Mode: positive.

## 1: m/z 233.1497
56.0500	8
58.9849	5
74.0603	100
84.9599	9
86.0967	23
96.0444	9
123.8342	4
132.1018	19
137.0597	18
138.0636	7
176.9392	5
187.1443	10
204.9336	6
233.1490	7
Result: Ion C10H21N2O4+, likely [M+H]+ of C10H20N2O4; structure open. Class: Carboxylic acids and derivatives. Elutes at 0.6 min.
Peaks:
- 233.1490 precursor
- 187.1443 C9H19N2O2+
- 137.0597 C8H9O2+
- 132.1018 C6H14NO2+
- 96.0444 C5H6NO+
- 86.0967 C5H12N+
- 74.0603 C3H8NO+
- 56.0500 C3H6N+
Ranked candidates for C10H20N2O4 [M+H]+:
- 0.30 Threonylleucine, CC(C)CC(NC(=O)C(N)C(C)O)C(=O)O
- 0.10 Thr-Ile, CCC(C)C(NC(=O)C(N)C(C)O)C(=O)O
- 0.60 none of these

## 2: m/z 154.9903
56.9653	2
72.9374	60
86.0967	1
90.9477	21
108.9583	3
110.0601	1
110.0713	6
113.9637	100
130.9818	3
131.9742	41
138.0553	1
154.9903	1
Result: Likely inorganic or metal-containing ion. Elutes at 0.5 min.

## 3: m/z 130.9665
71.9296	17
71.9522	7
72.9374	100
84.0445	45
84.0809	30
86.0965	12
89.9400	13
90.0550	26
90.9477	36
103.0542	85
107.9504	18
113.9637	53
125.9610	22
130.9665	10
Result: Probably not a sample metabolite as such: iron adduct ion, FeC2H5NO2+. Elutes at 0.5 min.

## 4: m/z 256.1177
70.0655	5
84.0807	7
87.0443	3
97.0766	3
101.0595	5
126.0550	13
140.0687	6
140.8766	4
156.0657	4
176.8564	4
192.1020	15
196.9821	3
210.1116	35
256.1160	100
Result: Precursor loses CH2O2 to 210.1116, CH2O2 + H2O to 192.1020. Low-mass fragments fit 156.0657 C7H10NO3+, 126.0550 C6H8NO2+, 101.0595 C5H9O2+, 97.0766 C5H9N2+, 87.0443 C4H7O2+, 84.0807 C5H10N+, 70.0655 C4H8N+. Formula: undetermined. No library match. Elutes at 0.5 min.

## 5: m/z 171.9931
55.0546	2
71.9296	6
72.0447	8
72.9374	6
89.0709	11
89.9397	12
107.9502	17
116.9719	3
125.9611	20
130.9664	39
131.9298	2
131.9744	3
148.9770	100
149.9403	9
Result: Likely inorganic or metal-containing ion. Elutes at 0.8 min.

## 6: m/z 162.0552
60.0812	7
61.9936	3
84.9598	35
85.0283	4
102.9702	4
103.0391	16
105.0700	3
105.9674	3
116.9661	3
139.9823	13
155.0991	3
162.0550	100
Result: Composition C9H8NO2+; not identified further. Elutes at 0.6 min.

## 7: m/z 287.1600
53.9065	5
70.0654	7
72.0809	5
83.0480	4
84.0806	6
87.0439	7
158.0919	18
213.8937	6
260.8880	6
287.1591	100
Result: Ion formula probably C13H23N2O5+. Another ion of the same compound would help confirm this. Elutes at 0.6 min.

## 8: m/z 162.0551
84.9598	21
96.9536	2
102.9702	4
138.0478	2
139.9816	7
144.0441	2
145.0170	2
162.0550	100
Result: Likely metal adduct ion. Elutes at 1.1 min.

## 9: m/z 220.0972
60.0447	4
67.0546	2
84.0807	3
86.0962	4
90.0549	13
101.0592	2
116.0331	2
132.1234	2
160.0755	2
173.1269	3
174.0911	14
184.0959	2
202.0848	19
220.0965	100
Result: Composition C12H14NO3+; not identified further. Elutes at 0.5 min.
Peaks:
- 220.0965 precursor
- 174.0911 C11H12NO+
- 160.0755 C10H10NO+
- 101.0592 C5H9O2+
- 90.0549 C3H8NO2+
- 84.0807 C5H10N+
- 67.0546 C5H7+
- 60.0447 C2H6NO+

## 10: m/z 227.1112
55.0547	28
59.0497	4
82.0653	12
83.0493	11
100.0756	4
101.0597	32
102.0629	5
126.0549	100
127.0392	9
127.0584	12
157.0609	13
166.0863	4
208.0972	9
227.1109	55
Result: Ion C11H16NO4+, likely [M+H]+ of C11H15NO4; structure open. The selected precursor is its M+1 isotope peak. Elutes at 0.7 min.

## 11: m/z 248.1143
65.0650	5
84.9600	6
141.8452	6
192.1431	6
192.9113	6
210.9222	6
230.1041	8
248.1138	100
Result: Ion formula probably C11H14N5O2+. A better scan would help confirm this. Elutes at 0.7 min.

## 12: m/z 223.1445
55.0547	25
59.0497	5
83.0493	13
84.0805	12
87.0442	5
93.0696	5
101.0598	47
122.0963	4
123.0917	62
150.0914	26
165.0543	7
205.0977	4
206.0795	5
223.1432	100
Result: Ion formula probably C12H19N2O2+. A better scan would help confirm this. Elutes at 0.5 min.
Peaks:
- 223.1432 precursor
- 150.0914 C9H12NO+
- 123.0917 C7H11N2+
- 122.0963 C8H12N+
- 101.0598 C5H9O2+
- 93.0696 C7H9+
- 87.0442 C4H7O2+
- 84.0805 C5H10N+
- 83.0493 C5H7O+
- 59.0497 C3H7O+
- 55.0547 C4H7+

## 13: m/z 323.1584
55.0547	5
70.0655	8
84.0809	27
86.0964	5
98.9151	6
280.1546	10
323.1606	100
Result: Low-mass fragments fit 86.0964 C5H12N+, 84.0809 C5H10N+, 70.0655 C4H8N+, 55.0547 C4H7+. Formula: undetermined. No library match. Elutes at 0.5 min.

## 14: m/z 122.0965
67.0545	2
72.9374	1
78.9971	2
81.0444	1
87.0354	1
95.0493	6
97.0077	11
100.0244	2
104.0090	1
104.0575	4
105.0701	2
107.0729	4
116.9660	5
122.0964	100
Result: Composition C8H12N+; not identified further. Elutes at 0.6 min.

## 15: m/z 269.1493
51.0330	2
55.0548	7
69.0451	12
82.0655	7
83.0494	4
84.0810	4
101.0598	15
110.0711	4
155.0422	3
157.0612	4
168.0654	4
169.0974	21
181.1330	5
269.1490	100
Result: Ion formula probably C13H21N2O4+. Another ion of the same compound would help confirm this. Elutes at 0.6 min.
Peaks:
- 269.1490 precursor
- 181.1330 C10H17N2O+
- 169.0974 C8H13N2O2+
- 168.0654 C8H10NO3+
- 157.0612 C6H9N2O3+
- 101.0598 C5H9O2+
- 84.0810 C5H10N+
- 83.0494 C5H7O+
- 82.0655 C5H8N+
- 69.0451 C3H5N2+
- 55.0548 C4H7+

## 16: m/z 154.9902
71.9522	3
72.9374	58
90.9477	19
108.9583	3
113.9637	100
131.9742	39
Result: Likely inorganic or metal-containing ion. Elutes at 0.9 min.

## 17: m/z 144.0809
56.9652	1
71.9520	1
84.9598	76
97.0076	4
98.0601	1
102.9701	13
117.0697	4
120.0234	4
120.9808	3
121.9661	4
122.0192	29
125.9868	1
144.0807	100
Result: Likely inorganic or metal-containing ion. A better scan would help confirm this. Elutes at 1.2 min.

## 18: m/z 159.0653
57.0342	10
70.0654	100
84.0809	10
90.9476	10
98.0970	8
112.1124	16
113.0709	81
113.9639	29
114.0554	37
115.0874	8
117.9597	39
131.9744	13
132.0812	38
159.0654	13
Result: Low-mass fragments fit 114.0554 C5H8NO2+, 113.0709 C5H9N2O+. Formula: undetermined. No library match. Elutes at 0.5 min.

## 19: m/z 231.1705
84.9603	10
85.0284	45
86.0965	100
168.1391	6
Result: Ion C11H23N2O3+, likely [M+H]+ of C11H22N2O3; structure open. Class: Carboxylic acids and derivatives. Elutes at 0.7 min.
Peaks:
- 168.1391 C10H18NO+
- 86.0965 C5H12N+
- 85.0284 C4H5O2+
Ranked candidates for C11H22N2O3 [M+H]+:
- 0.12 H-Ile-Val-OH, CCC(C)C(N)C(=O)NC(C(=O)O)C(C)C
- 0.88 none of these

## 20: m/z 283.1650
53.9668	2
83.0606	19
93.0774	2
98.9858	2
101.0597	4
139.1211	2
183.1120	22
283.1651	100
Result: Ion formula probably C14H23N2O4+. Elutes at 1.0 min.
Peaks:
- 283.1651 precursor
- 183.1120 C9H15N2O2+
- 101.0597 C5H9O2+
- 83.0606 C4H7N2+
Ranked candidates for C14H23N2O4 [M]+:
- 0.16 Cc1n(CCCCC(=O)O)cc[n+]1CCCCC(=O)O (in silico)
- 0.84 none of these

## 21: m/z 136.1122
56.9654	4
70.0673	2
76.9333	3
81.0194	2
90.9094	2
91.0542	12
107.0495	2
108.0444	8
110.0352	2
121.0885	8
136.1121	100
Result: Composition C9H14N+; not identified further. Elutes at 0.8 min.

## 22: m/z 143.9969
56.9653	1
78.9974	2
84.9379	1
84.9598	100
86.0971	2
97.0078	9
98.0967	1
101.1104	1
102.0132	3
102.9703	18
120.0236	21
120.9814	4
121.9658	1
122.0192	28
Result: Likely inorganic or metal-containing ion. A better scan would help confirm this. Elutes at 0.8 min.

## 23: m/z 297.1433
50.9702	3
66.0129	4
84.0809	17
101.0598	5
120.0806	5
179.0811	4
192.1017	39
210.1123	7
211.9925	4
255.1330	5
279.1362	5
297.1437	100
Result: Composition C14H21N2O5+; not identified further. A better scan would help confirm this. Elutes at 0.6 min.
Peaks:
- 297.1437 precursor
- 210.1123 C11H16NO3+
- 192.1017 C11H14NO2+
- 179.0811 C9H11N2O2+
- 120.0806 C8H10N+
- 101.0598 C5H9O2+
- 84.0809 C5H10N+
Ranked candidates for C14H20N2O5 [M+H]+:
- 0.09 CC(=O)NC(CCCCn1cc(O)c(=O)cc1C)C(=O)O (in silico)
- 0.04 CC(=O)NC(CCCCn1ccc(=O)c(O)c1C)C(=O)O (in silico)
- 0.03 CC(=O)NC(CCCCNCC(=O)c1ccco1)C(=O)O (in silico)
- 0.84 none of these

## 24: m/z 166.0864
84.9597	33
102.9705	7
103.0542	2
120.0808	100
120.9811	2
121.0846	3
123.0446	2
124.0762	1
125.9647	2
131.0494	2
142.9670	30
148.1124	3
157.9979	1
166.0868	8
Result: [M+H]+ of C9H11NO2, probably Phenylalanine, NC(Cc1ccccc1)C(=O)O. Class: Carboxylic acids and derivatives. Elutes at 0.6 min.
Peaks:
- 166.0868 precursor
- 120.0808 C8H10N+ phenylalanine immonium
Ranked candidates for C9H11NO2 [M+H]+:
- 0.85 Phenylalanine, NC(Cc1ccccc1)C(=O)O
- 0.15 none of these

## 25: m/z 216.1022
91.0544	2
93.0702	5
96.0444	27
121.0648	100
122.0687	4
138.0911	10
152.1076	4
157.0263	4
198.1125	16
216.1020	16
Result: Ion formula probably C13H14NO2+. Elutes at 0.7 min.
Peaks:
- 216.1020 precursor
- 121.0648 C8H9O+
- 96.0444 C5H6NO+
- 93.0702 C7H9+

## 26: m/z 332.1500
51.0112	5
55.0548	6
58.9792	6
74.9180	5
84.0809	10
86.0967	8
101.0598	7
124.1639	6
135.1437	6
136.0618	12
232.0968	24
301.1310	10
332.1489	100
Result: Ion formula probably C18H22NO5+. A better scan would help confirm this. Elutes at 0.6 min.
Peaks:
- 332.1489 precursor
- 301.1310 C17H19NO4+•
- 232.0968 C13H14NO3+
- 101.0598 C5H9O2+
- 86.0967 C5H12N+
- 84.0809 C5H10N+
- 55.0548 C4H7+
- 51.0112 C3HN+•
Ranked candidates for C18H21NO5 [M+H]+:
- 0.24 Undulatine, COc1c2c(cc3c1OCO3)C13CCN(C2)C1CC(OC)C1OC13
- 0.76 none of these

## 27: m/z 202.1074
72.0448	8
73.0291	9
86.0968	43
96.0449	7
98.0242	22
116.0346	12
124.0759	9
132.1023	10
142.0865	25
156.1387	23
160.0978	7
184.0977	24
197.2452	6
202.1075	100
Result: Composition C9H16NO4+; not identified further. A better scan would help confirm this. Elutes at 0.6 min.
Peaks:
- 202.1075 precursor
- 184.0977 C9H14NO3+
- 160.0978 C7H14NO3+
- 142.0865 C7H12NO2+
- 132.1023 C6H14NO2+
- 124.0759 C7H10NO+
- 116.0346 C4H6NO3+
- 98.0242 C4H4NO2+
- 96.0449 C5H6NO+
- 86.0968 C5H12N+
- 73.0291 C3H5O2+
- 72.0448 C3H6NO+

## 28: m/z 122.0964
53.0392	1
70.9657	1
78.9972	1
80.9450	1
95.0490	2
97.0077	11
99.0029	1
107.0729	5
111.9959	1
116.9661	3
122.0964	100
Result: Ion C8H12N+, likely [M+H]+ of C8H11N; structure open. Elutes at 1.2 min.

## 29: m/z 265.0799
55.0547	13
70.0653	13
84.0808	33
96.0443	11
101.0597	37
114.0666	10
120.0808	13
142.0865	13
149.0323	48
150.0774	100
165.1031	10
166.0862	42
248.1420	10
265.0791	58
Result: [M+Na]+ of C10H14N2O5, probably Thymidine, Cc1cn(C2CC(O)C(CO)O2)c(=O)[nH]c1=O. Class: Pyrimidine nucleosides. Elutes at 0.5 min.
Peaks:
- 265.0791 precursor
- 166.0862 C9H12NO2+
- 149.0323 C5H6N2NaO2+
- 142.0865 C7H12NO2+
- 120.0808 C8H10N+
- 101.0597 C5H9O2+
- 96.0443 C5H6NO+
- 84.0808 C5H10N+
- 70.0653 C4H8N+
- 55.0547 C4H7+
Ranked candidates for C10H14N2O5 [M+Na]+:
- 0.81 Thymidine, Cc1cn(C2CC(O)C(CO)O2)c(=O)[nH]c1=O
- 0.19 none of these

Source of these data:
Sample origin: Rattus
Instrument: Q Exactive
Study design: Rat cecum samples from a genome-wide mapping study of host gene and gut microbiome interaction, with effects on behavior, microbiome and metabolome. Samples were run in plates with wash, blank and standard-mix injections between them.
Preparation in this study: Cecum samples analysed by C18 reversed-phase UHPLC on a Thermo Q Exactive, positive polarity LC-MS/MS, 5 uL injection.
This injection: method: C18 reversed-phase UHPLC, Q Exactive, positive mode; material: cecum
Title: SEED - Rat Cecum
